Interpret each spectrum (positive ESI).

{"spectrum": "F1", "pepmass": 263.1233, "chargeState": "1+", "moz": [263.123, 95.086, 177.164, 227.147, 81.070, 121.101, 107.086, 117.037, 109.101, 137.133, 93.070, 77.006, 135.117, 143.062, 103.021, 123.117, 119.053, 157.078, 79.054, 129.047, 83.086, 119.086, 145.068, 115.031, 97.101, 149.133, 245.155, 175.148, 105.070, 133.101, 151.148, 91.021, 91.054, 101.042, 131.053, 203.106], "int": [100, 95, 82, 68, 68, 62, 41, 40, 33, 32, 29, 27, 26, 20, 19, 15, 14, 14, 14, 11, 11, 7, 6, 6, 6, 6, 5, 5, 5, 5, 5, 5, 4, 4, 4, 4], "ion": ["C13H24ClOS+ (precursor)", "C7H11+ (loss of C6H13ClOS)", "C13H21+ (loss of H3ClOS)", "C13H23OS+ (loss of HCl)", "C6H9+ (loss of C7H15ClOS)", "C9H13+ (loss of C4H11ClOS)", "C8H11+ (loss of C5H13ClOS)", "C5H9OS+ (loss of C8H15Cl)", "C8H13+ (loss of C5H11ClOS)", "C10H17+ (loss of C3H7ClOS)", "C7H9+ (loss of C6H15ClOS)", "C2H5OS+ (loss of C11H19Cl)", "C10H15+ (loss of C3H9ClOS)", "C8H12Cl+ (loss of C5H12OS)", "C4H7OS+ (loss of C9H17Cl)", "C9H15+ (loss of C4H9ClOS)", "C5H11OS+ (loss of C8H13Cl)", "C9H14Cl+ (loss of C4H10OS)", "C6H7+ (loss of C7H17ClOS)", "C7H10Cl+ (loss of C6H14OS)", "C6H11+ (loss of C7H13ClOS)", "C9H11+ (loss of C4H13ClOS)", "", "C6H8Cl+ (loss of C7H16OS)", "C7H13+ (loss of C6H11ClOS)", "C11H17+ (loss of C2H7ClOS)", "", "C13H19+ (loss of H5ClOS)", "C8H9+ (loss of C5H15ClOS)", "C10H13+ (loss of C3H11ClOS)", "C11H19+ (loss of C2H5ClOS)", "C3H7OS+ (loss of C10H17Cl)", "C7H7+ (loss of C6H17ClOS)", "C5H9S+ (loss of C8H15ClO)", "C6H11OS+ (loss of C7H13Cl)", ""]}
-> Tentative composition C13H24ClOS+. Retention time: 8.9 min.

{"spectrum": "F2", "pepmass": 529.3849, "chargeState": "1+", "moz": [529.385, 140.143, 123.117, 342.264, 482.385, 83.086, 81.070, 84.081, 156.138, 212.165, 83.049, 484.363], "int": [100, 63, 30, 30, 28, 17, 10, 5, 3, 3, 3, 2], "ion": ["C28H53N2O7+ (precursor)", "C9H18N+", "C9H15+", "C19H36NO4+ (loss of C9H17NO3)", "", "C6H11+", "C6H9+", "C5H10N+", "C9H18NO+", "C12H22NO2+", "C5H7O+", ""]}
-> Tentative composition C28H53N2O7+. Retention time: 8.5 min.

{"spectrum": "F3", "pepmass": 638.3024, "chargeState": "1+", "moz": [155.070, 87.044, 259.118, 173.081, 345.155, 241.107, 191.092, 277.128, 363.166, 431.192, 105.055, 449.202], "int": [100, 29, 25, 17, 16, 12, 8, 6, 5, 5, 4, 3], "ion": ["C8H11O3+", "C4H7O2+", "C12H19O6+", "C8H13O4+", "C16H25O8+", "C12H17O5+", "C8H15O5+", "C12H21O7+", "C16H27O9+", "C20H31O10+", "C4H9O3+", ""]}
-> Likely CC(O)CC(=O)OC(C)CC(=O)OC(C)CC(=O)OC(C)CC(=O)OC(C)CC(=O)OC(C)CC(=O)OC(C)CC(=O)O (C28H44O15, [M+NH4]+). Class: Carboxylic acids and derivatives. Retention time: 8.9 min.
Ranked candidates for C28H44O15 [M+NH4]+: CC(O)CC(=O)OC(C)CC(=O)OC(C)CC(=O)OC(C)CC(=O)OC(C)CC(=O)OC(C)CC(=O)OC(C)CC(=O)O 75% | other 25%

{"spectrum": "F4", "pepmass": 558.4214, "chargeState": "1+", "moz": [117.091, 175.133, 233.175, 115.076, 99.081, 291.217, 541.396, 97.065], "int": [100, 43, 16, 12, 5, 4, 3, 3], "ion": ["C6H13O2+", "C9H19O3+", "C12H25O4+", "C6H11O2+", "C6H11O+", "", "", ""]}
-> Tentatively PPG (9), CC(O)COC(C)COC(C)COC(C)COC(C)COC(C)COC(C)COC(C)COC(C)CO (C27H56O10, [M+NH4]+). Class: Organooxygen compounds. Retention time: 8.6 min.
Ranked candidates for C27H56O10 [M+NH4]+: PPG (9), CC(O)COC(C)COC(C)COC(C)COC(C)COC(C)COC(C)COC(C)COC(C)CO 67% | other 33%

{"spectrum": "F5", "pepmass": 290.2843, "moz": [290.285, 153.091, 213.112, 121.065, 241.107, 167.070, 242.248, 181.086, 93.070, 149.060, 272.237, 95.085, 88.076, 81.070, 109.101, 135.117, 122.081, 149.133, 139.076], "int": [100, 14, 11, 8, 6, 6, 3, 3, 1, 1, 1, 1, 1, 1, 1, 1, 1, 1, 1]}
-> Tentative composition C20H36N+. This spectrum alone may not be enough to confirm it. Retention time: 8.6 min.

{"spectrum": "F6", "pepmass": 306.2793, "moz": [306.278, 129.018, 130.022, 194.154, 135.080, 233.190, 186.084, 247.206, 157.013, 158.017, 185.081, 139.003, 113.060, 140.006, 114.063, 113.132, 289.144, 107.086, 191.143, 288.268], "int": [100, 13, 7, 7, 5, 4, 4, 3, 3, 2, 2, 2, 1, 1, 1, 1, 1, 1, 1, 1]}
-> Ion formula C20H36NO+; adduct and structure open. A better scan would help confirm this. Retention time: 8.8 min.

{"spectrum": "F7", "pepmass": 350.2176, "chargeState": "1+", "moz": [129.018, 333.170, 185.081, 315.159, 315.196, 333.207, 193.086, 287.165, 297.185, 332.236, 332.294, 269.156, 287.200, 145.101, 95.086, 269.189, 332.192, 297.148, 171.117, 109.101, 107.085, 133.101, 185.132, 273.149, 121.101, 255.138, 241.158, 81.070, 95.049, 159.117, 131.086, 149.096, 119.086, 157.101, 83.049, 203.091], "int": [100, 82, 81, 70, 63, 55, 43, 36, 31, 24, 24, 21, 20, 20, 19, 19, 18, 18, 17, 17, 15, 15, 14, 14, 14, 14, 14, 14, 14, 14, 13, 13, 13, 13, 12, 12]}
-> Ion formula C16H32NO7+; adduct and structure open. A better scan would help confirm this. Retention time: 8.7 min.

{"spectrum": "F8", "pepmass": 322.1862, "chargeState": "1+", "moz": [129.018, 185.081, 157.013, 203.091, 259.154, 139.003, 111.008], "int": [100, 62, 10, 8, 6, 5, 4], "ion": ["C5H5O4+ (loss of C9H23NO3)", "", "C6H5O5+ (loss of C8H23NO2)", "C9H15O5+ (loss of C5H13NO2)", "C13H23O5+ (loss of CH5NO2)", "", "C5H3O3+"]}
-> Tentatively 1,3-Dibutyl citrate, CCCCOC(=O)CC(O)(CC(=O)OCCCC)C(=O)O or a related isomer (C14H24O7, [M+NH4]+). Class: Carboxylic acids and derivatives. Retention time: 8.7 min.
Ranked candidates for C14H24O7 [M+NH4]+: 1,3-Dibutyl citrate, CCCCOC(=O)CC(O)(CC(=O)OCCCC)C(=O)O 28% | 5-butoxy-3-butoxycarbonyl-3-hydroxy-5-oxopentanoic acid, CCCCOC(=O)CC(O)(CC(=O)O)C(=O)OCCCC 9% | other 63%

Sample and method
Source given for the study: environmental samples
Acquired on: Q Exactive
Preparation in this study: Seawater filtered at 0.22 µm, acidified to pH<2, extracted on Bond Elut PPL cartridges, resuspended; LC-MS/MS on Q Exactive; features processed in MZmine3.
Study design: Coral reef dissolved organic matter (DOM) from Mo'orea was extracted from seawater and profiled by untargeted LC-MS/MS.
Method: Q Exactive LC-MS/MS, PPL extract
Setting: coral reef, Mo'orea
Material: seawater DOM (PPL extract)
Dataset: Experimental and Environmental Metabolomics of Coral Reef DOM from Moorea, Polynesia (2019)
